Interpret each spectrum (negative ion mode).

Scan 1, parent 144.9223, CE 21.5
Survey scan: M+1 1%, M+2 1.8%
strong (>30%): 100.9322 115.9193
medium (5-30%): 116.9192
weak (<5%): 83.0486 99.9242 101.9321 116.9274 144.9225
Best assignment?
Reads as inorganic or metal-containing ion. tR 40.3 min.

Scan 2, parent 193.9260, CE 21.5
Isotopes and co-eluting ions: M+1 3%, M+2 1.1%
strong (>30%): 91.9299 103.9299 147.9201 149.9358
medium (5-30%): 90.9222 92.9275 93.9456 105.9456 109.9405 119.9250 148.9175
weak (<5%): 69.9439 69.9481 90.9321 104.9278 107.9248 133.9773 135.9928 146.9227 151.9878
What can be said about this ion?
Reads as inorganic or metal-containing ion. tR 40.3 min.

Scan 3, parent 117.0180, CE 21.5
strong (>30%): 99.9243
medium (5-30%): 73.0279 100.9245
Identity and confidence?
Reads as inorganic or metal-containing ion. The spectrum may be mixed. tR 40.3 min.

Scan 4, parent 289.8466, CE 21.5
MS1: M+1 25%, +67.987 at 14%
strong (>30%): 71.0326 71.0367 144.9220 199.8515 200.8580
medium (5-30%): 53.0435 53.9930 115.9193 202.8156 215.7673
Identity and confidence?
Reads as inorganic or metal-containing ion. tR 40.3 min.

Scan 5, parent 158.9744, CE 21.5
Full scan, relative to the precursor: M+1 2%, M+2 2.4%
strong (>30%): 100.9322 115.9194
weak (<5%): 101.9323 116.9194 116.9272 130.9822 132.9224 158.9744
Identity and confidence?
Reads as inorganic or metal-containing ion. tR 40.3 min.

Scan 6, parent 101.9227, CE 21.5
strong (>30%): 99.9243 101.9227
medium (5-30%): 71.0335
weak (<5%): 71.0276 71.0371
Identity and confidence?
Reads as inorganic or metal-containing ion. A better scan would help confirm this. The spectrum may be mixed. tR 40.3 min.

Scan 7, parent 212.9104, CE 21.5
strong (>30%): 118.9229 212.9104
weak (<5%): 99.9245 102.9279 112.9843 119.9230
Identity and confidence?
Reads as inorganic or metal-containing ion. tR 40.4 min.

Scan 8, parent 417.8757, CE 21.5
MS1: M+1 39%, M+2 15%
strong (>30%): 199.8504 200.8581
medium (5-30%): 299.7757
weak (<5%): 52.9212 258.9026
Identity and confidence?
Reads as inorganic or metal-containing ion. tR 40.3 min.

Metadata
Species: Solanum lycopersicum
MS platform: Thermo Q Exactive Plus Orbitrap
Study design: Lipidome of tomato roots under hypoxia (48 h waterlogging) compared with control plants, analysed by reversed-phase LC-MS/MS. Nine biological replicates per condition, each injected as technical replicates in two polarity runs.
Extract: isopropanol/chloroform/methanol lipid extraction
Strain: Moneymaker
Material: roots
Method: C30 reversed phase, negative mode
Treatment: control (no waterlogging)
Dataset: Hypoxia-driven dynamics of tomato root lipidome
